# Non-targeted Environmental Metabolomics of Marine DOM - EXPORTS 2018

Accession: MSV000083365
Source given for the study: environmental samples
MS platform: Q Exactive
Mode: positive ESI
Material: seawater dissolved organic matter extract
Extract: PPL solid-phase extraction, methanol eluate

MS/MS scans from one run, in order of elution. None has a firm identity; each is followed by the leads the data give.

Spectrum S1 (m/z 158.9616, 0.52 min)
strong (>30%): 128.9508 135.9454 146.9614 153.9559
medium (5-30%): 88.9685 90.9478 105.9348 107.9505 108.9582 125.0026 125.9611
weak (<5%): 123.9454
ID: Likely inorganic or metal-containing ion. Estimated probability 0.80.

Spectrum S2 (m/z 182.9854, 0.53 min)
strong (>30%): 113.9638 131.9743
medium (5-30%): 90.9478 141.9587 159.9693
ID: Likely inorganic or metal-containing ion. Estimated probability 0.80.

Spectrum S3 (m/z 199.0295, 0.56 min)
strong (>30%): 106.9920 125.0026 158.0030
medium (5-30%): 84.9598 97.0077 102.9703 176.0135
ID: Probably not a sample metabolite as such: calcium adduct ion, CaC8H7N4+. Estimated probability 0.72.

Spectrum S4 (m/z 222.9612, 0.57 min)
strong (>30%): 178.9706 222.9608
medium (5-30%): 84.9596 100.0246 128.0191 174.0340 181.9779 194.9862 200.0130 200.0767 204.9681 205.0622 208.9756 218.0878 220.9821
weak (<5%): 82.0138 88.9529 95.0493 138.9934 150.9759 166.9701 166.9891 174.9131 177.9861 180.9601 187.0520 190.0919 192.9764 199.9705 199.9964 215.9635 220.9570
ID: Likely inorganic or metal-containing ion. A better scan would help confirm this. Estimated probability 0.78.

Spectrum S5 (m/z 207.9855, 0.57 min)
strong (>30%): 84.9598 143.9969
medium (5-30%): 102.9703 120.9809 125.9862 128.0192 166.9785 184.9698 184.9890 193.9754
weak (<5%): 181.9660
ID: Likely inorganic or metal-containing ion. Estimated probability 0.80.

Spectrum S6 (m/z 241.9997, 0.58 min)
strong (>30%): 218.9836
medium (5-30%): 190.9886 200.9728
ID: Likely inorganic or metal-containing ion. Estimated probability 0.80.

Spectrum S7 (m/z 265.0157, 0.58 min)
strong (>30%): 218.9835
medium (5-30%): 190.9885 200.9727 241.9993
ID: Likely metal adduct ion. Estimated probability 0.66.

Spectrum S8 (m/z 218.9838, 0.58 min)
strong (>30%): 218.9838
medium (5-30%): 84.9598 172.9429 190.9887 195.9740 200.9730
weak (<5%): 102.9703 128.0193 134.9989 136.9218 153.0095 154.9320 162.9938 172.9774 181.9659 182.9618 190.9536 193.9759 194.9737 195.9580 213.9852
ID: Likely inorganic or metal-containing ion. Estimated probability 0.80.

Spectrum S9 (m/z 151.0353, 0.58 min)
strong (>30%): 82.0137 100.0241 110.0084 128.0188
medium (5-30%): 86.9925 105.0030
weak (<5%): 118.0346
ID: Probably not a sample metabolite as such: magnesium adduct ion, MgC5H7N2O2+. Estimated probability 0.79.

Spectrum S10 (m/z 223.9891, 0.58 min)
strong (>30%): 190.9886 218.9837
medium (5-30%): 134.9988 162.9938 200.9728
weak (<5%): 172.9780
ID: Likely metal adduct ion. Estimated probability 0.58.

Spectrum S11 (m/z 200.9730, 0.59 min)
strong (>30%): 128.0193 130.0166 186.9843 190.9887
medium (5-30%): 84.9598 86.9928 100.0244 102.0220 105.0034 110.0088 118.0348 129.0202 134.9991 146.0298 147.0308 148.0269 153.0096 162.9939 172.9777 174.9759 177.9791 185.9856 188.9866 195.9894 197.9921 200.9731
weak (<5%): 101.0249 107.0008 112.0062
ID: Probably not a sample metabolite as such: calcium adduct ion, CaC8H3NO3+. A better scan would help confirm this. Estimated probability 0.91.

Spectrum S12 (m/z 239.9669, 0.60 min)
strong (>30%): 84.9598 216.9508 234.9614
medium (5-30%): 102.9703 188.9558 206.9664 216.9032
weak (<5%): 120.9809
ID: Likely inorganic or metal-containing ion. Estimated probability 0.80.

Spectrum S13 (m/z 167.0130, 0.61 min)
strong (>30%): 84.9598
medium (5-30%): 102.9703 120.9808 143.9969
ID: Likely inorganic or metal-containing ion. Estimated probability 0.80.

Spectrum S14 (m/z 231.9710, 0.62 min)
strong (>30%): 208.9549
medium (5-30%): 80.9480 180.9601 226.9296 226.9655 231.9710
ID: Likely inorganic or metal-containing ion. Estimated probability 0.80.

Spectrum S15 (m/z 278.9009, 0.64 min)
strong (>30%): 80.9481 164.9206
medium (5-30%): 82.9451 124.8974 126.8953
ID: Likely inorganic or metal-containing ion. Estimated probability 0.80.
